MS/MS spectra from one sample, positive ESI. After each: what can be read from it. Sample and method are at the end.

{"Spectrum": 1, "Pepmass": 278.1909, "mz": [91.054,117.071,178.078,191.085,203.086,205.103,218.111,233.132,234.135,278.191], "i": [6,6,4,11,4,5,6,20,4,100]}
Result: Composition C20H24N+; not identified further. A better scan would help confirm this. RT = 5.7 min.
Annotated peaks: 91.054 C7H7+ (C13H17N lost); 117.071 C9H9+ (C11H15N lost); 178.078 C14H10+•; 191.085 C15H11+ (C5H13N lost); 218.111 C17H14+•; 233.132 C18H17+ (C2H7N lost); 278.191 C20H24N+ (precursor)

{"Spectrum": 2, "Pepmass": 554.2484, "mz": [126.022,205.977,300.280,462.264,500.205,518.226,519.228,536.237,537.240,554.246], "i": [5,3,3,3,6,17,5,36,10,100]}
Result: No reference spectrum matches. Tentative formulas, best first: C27H37N3NaO8+ 0.42. Losses from the precursor: H2O to 536.237. RT = 5.1 min

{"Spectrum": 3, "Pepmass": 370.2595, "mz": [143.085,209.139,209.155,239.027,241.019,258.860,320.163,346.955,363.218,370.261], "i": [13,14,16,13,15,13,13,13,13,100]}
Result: Composition C20H36NO5+; not identified further. Much of the strong signal is not assigned to this ion. RT = 5.9 min

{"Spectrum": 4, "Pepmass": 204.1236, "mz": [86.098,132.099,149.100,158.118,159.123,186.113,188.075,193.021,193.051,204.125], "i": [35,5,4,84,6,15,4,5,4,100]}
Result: Best ion formula, uncertain: C9H18NO4+. Another ion of the same compound would help confirm this. RT = 3.7 min.
Annotated peaks: 86.098 C5H12N+ (C4H6O4 lost); 158.118 C8H16NO2+ (CH2O2 lost); 186.113 C9H16NO3+ (H2O lost); 204.125 C9H18NO4+ (precursor)

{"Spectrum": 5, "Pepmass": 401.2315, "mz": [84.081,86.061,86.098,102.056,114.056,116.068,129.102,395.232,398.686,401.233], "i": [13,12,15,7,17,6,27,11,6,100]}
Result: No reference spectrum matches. No confident formula. Fragments with one fitting formula: 114.056 C5H8NO2+, 102.056 C4H8NO2+, 86.061 C4H8NO+, 84.081 C5H10N+. Often a marker: 84.081 (lysine or pipecolate immonium); isomers are possible. RT = 3.3 min

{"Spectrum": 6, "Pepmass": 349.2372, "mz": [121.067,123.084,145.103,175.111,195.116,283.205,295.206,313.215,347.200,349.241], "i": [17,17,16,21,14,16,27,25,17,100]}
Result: Best ion formula, uncertain: C21H33O4+. RT = 5.2 min

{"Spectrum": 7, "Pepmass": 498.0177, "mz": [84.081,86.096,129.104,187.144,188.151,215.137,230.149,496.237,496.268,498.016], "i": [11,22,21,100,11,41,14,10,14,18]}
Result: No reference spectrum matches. No confident formula. Fragments with one fitting formula: 86.096 C5H12N+, 84.081 C5H10N+. Often a marker: 86.096 (leucine or isoleucine immonium); isomers are possible. RT = 3.4 min

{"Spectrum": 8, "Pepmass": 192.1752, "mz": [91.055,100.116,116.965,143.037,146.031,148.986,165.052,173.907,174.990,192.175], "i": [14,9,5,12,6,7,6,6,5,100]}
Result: Best ion formula, uncertain: C13H22N+. RT = 3.3 min

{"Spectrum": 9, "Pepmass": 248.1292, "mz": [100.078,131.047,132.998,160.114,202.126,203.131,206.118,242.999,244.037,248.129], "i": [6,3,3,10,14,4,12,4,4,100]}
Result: Best ion formula, uncertain: C14H18NO3+. RT = 5.2 min

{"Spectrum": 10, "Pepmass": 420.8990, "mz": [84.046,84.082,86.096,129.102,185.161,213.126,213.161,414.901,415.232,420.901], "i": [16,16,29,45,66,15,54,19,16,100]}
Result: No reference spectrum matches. No confident formula. Fragments with one fitting formula: 86.096 C5H12N+, 84.082 C5H10N+, 84.046 C4H6NO+. Often a marker: 86.096 (leucine or isoleucine immonium), 84.082 (lysine or pipecolate immonium), 84.046 (glutamate or glutamine fragment); isomers are possible. RT = 3.2 min

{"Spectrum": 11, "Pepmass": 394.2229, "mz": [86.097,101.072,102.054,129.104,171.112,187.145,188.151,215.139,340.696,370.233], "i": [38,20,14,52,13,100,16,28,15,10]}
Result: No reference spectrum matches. No confident formula. Fragments with one fitting formula: 102.054 C4H8NO2+, 101.072 C4H9N2O+, 86.097 C5H12N+. Often a marker: 86.097 (leucine or isoleucine immonium); isomers are possible. RT = 3.3 min

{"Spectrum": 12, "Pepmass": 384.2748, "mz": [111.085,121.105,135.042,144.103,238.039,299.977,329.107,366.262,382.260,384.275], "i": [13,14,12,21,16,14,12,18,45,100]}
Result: Best ion formula, uncertain: C21H38NO5+. RT = 5.5 min

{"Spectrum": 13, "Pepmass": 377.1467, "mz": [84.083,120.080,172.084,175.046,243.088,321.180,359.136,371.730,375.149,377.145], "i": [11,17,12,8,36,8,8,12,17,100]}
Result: Tentatively Riboflavin, Cc1cc2nc3c(=O)[nH]c(=O)nc-3n(CC(O)C(O)C(O)CO)c2cc1C (C17H20N4O6, [M+H]+). RT = 3.6 min

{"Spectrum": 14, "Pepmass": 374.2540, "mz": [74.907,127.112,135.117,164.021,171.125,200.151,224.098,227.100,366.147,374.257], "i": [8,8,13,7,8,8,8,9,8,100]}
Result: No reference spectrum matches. No confident formula. Fragments with one fitting formula: 135.117 C10H15+. RT = 4.8 min

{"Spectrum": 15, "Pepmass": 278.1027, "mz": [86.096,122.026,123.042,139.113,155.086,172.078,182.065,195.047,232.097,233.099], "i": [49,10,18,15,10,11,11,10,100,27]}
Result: Best ion formula, uncertain: C14H16NO5+. RT = 3.6 min

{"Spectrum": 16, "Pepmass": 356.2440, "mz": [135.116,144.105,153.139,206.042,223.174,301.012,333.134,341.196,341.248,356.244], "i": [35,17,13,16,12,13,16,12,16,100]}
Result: Best ion formula, uncertain: C19H34NO5+. A better scan would help confirm this. RT = 5.5 min

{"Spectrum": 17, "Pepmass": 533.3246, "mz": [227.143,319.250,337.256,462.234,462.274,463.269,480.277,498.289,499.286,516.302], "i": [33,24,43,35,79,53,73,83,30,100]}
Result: Best ion formula, uncertain: C26H49N2O7S+. A better scan would help confirm this. RT = 5.7 min

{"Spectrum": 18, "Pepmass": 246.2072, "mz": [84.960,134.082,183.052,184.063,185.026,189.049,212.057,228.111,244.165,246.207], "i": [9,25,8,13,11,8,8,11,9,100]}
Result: Best ion formula, uncertain: C13H28NO3+. A better scan would help confirm this. RT = 5.3 min

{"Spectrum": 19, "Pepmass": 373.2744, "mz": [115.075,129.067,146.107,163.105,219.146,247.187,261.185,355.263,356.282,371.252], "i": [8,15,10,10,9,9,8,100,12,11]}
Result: Ion C24H37O3+, likely [M+H]+ of C24H36O3; structure open. Class: Steroids and steroid derivatives. RT = 5.7 min.
Annotated peaks: 261.185 C17H25O2+ (C7H12O lost); 355.263 C24H35O2+ (H2O lost)
Ranked candidates: Muricholic acid, CC(CCC(=O)O)C1CCC2C3C(O)C(O)C4CC(O)CCC4(C)C3CCC12C as [M+H-2H2O]+: 10%; 3beta,7beta-Dihydroxychol-5-en-24-oic Acid, CC(CCC(=O)O)C1CCC2C3C(O)C=C4CC(O)CCC4(C)C3CCC12C as [M+H-H2O]+: 3%; other: 87%

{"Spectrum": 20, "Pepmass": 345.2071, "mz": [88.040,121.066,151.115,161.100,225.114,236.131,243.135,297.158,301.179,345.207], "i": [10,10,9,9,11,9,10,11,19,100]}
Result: Best ion formula, uncertain: C21H29O4+. RT = 5.5 min

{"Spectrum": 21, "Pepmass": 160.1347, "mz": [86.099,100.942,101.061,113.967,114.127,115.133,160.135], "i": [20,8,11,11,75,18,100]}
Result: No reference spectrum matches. No confident formula. Losses from the precursor: C3H9N to 101.061. Fragments with one fitting formula: 114.127 C7H16N+, 101.061 C5H9O2+. RT = 3.2 min

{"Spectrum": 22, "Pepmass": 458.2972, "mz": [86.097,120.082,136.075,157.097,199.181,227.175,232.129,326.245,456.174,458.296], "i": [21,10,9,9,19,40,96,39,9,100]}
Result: Ion C21H40N5O6+, likely [M+H]+ of C21H39N5O6; structure open. Class: Polypeptides. RT = 3.4 min.
Annotated peaks: 86.097 C5H12N+; 157.097 C7H13N2O2+; 199.181 C11H23N2O+; 326.245 C17H32N3O3+ (C4H8N2O3 lost); 458.296 C21H40N5O6+ (precursor)

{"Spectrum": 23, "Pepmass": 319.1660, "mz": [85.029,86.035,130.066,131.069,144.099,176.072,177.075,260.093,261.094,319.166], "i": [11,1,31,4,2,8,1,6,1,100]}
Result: Tentatively C[N+](C)(C)CC(CC(=O)[O-])OC(=O)Cc1c[nH]c2ccccc12 (C17H22N2O4, [M+H]+). Class: Indoles and derivatives. RT = 3.6 min.
Annotated peaks: 85.029 C4H5O2+; 130.066 C9H8N+ (C8H15NO4 lost); 176.072 C10H10NO2+ (C7H13NO2 lost); 260.093 C14H14NO4+ (C3H9N lost); 319.166 C17H23N2O4+ (precursor)
Ranked candidates for C17H22N2O4 [M+H]+: C[N+](C)(C)CC(CC(=O)[O-])OC(=O)Cc1c[nH]c2ccccc12: 64%; other: 36%

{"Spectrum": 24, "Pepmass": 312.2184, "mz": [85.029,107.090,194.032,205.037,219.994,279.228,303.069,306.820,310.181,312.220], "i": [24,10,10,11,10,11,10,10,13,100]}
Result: Best ion formula, uncertain: C17H30NO4+. A better scan would help confirm this. RT = 5.4 min

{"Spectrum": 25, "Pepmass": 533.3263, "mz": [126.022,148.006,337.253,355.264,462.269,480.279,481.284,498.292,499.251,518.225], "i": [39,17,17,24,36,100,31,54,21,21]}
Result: [M+NH4]+ of C26H45NO7S; a weak lead is taurohyocholic acid, CC(CCC(=O)NCCS(=O)(=O)O)C1CCC2C3C(O)C(O)C4CC(O)CCC4(C)C3CCC12C or something close to it. Class: Steroids and steroid derivatives. RT = 5.1 min.
Annotated peaks: 126.022 C2H8NO3S+; 148.006 C4H6NO3S+; 355.264 C24H35O2+ (C2H14N2O5S lost); 462.269 C26H40NO4S+ (H9NO3 lost); 480.279 C26H42NO5S+ (2 H2O + NH3 lost); 498.292 C26H44NO6S+ (H2O + NH3 lost)
Ranked candidates for C26H45NO7S [M+NH4]+: taurohyocholic acid, CC(CCC(=O)NCCS(=O)(=O)O)C1CCC2C3C(O)C(O)C4CC(O)CCC4(C)C3CCC12C: 12%; other: 88%

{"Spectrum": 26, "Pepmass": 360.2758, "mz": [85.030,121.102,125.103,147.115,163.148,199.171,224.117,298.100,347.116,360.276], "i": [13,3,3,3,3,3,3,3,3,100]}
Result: Best ion formula, uncertain: C19H38NO5+. RT = 5.6 min

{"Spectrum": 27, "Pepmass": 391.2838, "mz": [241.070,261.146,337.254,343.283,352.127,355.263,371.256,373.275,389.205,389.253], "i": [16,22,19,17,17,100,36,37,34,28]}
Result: Best ion formula, uncertain: C24H39O4+. RT = 5.7 min

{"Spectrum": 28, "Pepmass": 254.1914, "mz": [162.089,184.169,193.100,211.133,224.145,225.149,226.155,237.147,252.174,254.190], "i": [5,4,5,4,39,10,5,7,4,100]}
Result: Best ion formula, uncertain: C18H24N+. RT = 5.2 min

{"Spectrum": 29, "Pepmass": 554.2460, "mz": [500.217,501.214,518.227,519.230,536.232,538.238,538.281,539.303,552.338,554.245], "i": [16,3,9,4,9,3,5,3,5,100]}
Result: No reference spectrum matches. No confident formula. Losses from the precursor: 2 H2O to 518.227, 3 H2O to 500.217. RT = 5.7 min

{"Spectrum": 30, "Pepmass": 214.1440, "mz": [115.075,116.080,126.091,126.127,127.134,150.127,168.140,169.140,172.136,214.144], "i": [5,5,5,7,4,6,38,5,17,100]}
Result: Ion C11H20NO3+, likely [M+H]+ of C11H19NO3; structure open. A better scan would help confirm this. RT = 5.2 min.
Annotated peaks: 115.075 C6H11O2+ (C5H9NO lost); 126.127 C8H16N+ (C3H4O3 lost); 168.140 C10H18NO+ (CH2O2 lost); 214.144 C11H20NO3+ (precursor)

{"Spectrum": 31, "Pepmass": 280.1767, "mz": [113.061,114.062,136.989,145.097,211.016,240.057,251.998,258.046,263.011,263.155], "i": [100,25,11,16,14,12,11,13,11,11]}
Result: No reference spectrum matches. No confident formula. Fragments with one fitting formula: 145.097 C6H13N2O2+. RT = 4.2 min

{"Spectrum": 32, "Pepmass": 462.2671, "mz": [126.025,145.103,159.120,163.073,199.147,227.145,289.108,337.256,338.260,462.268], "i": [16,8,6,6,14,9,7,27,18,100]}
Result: Best ion formula, uncertain: C26H40NO4S+. RT = 5.6 min

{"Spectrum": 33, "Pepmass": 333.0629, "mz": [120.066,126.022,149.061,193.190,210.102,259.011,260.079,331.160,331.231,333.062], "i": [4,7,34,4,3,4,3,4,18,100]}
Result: [M+Na]+ of C12H14N4O4S, probably Sulfadimethoxine, COc1cc(NS(=O)(=O)c2ccc(N)cc2)nc(OC)n1. Class: Benzene and substituted derivatives. Another ion of the same compound would help confirm this. RT = 4.8 min.
Annotated peaks: 120.066 C4H10NO3+; 126.022 C2H8NO3S+; 149.061 C9H9O2+ (C3H5N4NaO2S lost); 210.102 C11H13N3Na+ (CHNO4S lost); 260.079 C11H13N2NaO4+•; 333.062 C12H14N4NaO4S+ (precursor)

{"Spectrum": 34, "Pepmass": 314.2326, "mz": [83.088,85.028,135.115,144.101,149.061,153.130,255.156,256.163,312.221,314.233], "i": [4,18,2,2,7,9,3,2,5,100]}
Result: Composition C17H32NO4+; not identified further. RT = 5.4 min

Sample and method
Species: Mus musculus
Instrument: maXis
Preparation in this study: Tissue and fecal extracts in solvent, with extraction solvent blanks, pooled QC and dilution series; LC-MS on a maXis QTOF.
Material: placenta
Treatment: Streptococcus with PIC
Title: CalTech murine model autism study
